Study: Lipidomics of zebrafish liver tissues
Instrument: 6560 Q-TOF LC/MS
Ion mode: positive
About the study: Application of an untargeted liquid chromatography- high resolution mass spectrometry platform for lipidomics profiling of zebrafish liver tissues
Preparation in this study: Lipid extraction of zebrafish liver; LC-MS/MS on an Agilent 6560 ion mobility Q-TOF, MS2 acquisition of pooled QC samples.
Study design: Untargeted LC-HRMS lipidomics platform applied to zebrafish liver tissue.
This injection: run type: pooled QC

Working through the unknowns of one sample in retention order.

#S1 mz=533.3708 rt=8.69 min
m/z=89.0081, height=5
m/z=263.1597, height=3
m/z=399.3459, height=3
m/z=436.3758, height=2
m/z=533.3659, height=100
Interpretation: Best ion formula, uncertain: C26H54NaO9+. Another ion of the same compound would help confirm this.

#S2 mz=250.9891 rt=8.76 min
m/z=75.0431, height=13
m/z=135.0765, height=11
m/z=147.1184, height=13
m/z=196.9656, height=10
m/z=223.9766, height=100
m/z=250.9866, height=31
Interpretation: Reads as inorganic or metal-containing ion. A better scan would help confirm this. Estimated probability 0.78.

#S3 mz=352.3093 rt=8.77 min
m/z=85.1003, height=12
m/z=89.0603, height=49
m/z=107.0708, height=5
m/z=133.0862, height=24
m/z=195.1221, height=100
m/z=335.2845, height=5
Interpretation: Best ion formula, uncertain: C18H42NO5+. Another ion of the same compound would help confirm this. Estimated probability 0.69.
Peak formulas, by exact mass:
- m/z 85.1003 C6H13+
- m/z 107.0708 C4H11O3+
- m/z 195.1221 C8H19O5+

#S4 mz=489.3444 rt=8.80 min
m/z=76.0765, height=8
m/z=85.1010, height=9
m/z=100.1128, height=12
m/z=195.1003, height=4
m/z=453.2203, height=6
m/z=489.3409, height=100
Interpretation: Best ion formula, uncertain: C24H50NaO8+. Another ion of the same compound would help confirm this.

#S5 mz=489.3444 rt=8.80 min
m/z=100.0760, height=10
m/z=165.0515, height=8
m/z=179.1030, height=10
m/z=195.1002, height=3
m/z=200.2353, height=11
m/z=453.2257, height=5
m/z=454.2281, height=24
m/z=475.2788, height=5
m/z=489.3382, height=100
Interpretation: Best ion formula, uncertain: C24H50NaO8+. Another ion of the same compound would help confirm this.

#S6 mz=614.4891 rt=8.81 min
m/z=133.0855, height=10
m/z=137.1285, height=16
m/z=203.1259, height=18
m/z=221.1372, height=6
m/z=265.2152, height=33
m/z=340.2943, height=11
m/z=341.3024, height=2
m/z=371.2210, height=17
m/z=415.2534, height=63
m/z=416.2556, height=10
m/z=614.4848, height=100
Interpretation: Best ion formula, uncertain: C31H68NO10+. A better scan would help confirm this. Estimated probability 0.72.
Peak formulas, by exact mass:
- m/z 133.0855 C6H13O3+
- m/z 221.1372 C10H21O5+
- m/z 265.2152 C17H29O2+
- m/z 415.2534 C18H39O10+
- m/z 614.4848 C31H68NO10+ precursor
Candidates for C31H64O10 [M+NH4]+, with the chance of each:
- CCCCCCCCCCCCCOCCOCCOCCOCCOCCOCCOCCOCCOCCO: 0.18
- not listed: 0.82

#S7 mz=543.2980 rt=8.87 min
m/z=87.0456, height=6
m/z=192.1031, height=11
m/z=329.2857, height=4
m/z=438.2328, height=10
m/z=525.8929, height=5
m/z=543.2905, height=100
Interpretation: The ion is C29H44NaO8+. Another ion of the same compound would help confirm this.

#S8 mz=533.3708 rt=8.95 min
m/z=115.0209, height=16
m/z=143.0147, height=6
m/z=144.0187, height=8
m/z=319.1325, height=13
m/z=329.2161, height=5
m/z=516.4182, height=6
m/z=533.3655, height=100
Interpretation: Best ion formula, uncertain: C26H54NaO9+. Another ion of the same compound would help confirm this.
